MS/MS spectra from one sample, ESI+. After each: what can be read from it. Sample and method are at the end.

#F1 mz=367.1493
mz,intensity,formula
110.0700,10,
118.0637,18,C8H8N+
130.0631,38,
132.0811,11,C9H10N+
142.0667,8,
143.0741,8,
144.0786,19,
146.0597,100,C9H8NO+
156.0802,28,C11H10N+
157.0794,9,
170.0628,17,
183.0952,13,
188.0729,36,
229.0959,8,C13H13N2O2+ (C4H10O5 lost)
Assignment: C17H23N2O7+; most likely C17H22N2O7 as [M+H]+. No structure assigned. This scan alone may not settle the call. (p = 0.79). RT = 2.2 min.
Possible structures for C17H22N2O7 [M+H]+ (probability): 0.34 1-beta-D-Glucopyranosyl-L-tryptophan, NC(Cc1cn(C2OC(CO)C(O)C(O)C2O)c2ccccc12)C(=O)O; 0.66 not listed

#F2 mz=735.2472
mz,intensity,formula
147.0916,6,C9H11N2+
160.0472,7,
174.0565,12,
175.0847,16,C8H9N5+•
189.0691,12,
191.0858,11,C15H11+
209.0828,6,C8H17O4S+
279.1173,7,
307.1084,47,
308.1108,6,
324.1375,100,
325.1415,18,
368.1301,17,
369.1204,8,
Assignment: Ion formula probably C32H43N6O10S2+. Class: Carboxylic acids and derivatives. (p = 0.89). RT = 2.6 min.
Possible structures for C16H21N3O5S [2M+H]+ (probability): 0.30 CC1(C)SC(C(NC(=O)C(N)c2ccccc2)C(=O)O)NC1C(=O)O; 0.70 not listed

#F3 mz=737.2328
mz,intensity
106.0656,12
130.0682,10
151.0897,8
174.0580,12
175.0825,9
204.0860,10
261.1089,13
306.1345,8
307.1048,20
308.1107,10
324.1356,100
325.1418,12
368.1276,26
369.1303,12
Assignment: Low-mass fragments fit 106.0656 C7H8N+. RT = 2.7 min

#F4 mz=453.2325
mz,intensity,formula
110.0712,14,C5H8N3+
123.0556,12,C6H7N2O+
238.1535,16,C12H20N3O2+
261.1544,12,C10H21N4O4+ (C11H12O3 lost)
282.1452,13,
304.2022,26,
348.1911,54,C18H26N3O4+ (C3H7NO3 lost)
365.2257,19,
365.2558,18,
366.1982,13,
367.2209,14,C19H31N2O5+ (C2H2N2O2 lost)
409.2394,16,
411.2217,21,C19H31N4O6+ (C2H2O lost)
453.2349,100,precursor
Assignment: Ion formula probably C21H33N4O7+. This scan alone may not settle the call. (p = 0.72). RT = 2.9 min

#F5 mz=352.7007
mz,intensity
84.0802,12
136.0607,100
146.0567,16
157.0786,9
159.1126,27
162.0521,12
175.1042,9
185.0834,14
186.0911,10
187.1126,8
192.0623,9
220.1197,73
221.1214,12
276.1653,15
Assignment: Low-mass fragments fit 84.0802 C5H10N+. RT = 2.9 min

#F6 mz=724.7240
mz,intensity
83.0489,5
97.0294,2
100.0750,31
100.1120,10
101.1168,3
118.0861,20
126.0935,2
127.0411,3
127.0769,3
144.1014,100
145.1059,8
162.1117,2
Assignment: Low-mass fragments fit 118.0861 C5H12NO2+, 100.1120 C6H14N+. RT = 3.0 min

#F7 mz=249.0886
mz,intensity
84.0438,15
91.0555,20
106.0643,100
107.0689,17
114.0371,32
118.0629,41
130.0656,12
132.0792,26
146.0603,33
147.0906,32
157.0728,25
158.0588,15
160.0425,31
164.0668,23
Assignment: Low-mass fragments fit 147.0906 C9H11N2+, 106.0643 C7H8N+, 84.0438 C4H6NO+. RT = 3.0 min

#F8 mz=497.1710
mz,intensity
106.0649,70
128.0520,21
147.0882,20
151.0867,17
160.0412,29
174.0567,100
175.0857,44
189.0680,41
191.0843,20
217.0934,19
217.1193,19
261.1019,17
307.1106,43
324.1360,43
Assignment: Probably not a sample metabolite as such: calcium adduct ion, CaC17H35N3O9S+. (p = 0.57). RT = 3.0 min

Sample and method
Organism or sample type: Mus musculus
Instrument: maXis
Preparation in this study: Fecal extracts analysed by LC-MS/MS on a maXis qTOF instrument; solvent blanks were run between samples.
Method: maXis qTOF, LC-MS/MS
Material: feces
Treatment: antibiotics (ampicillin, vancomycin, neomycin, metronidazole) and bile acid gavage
Time: week 1
Data set: Antibiotic Mice Gavage Fecal Longitudinal Study
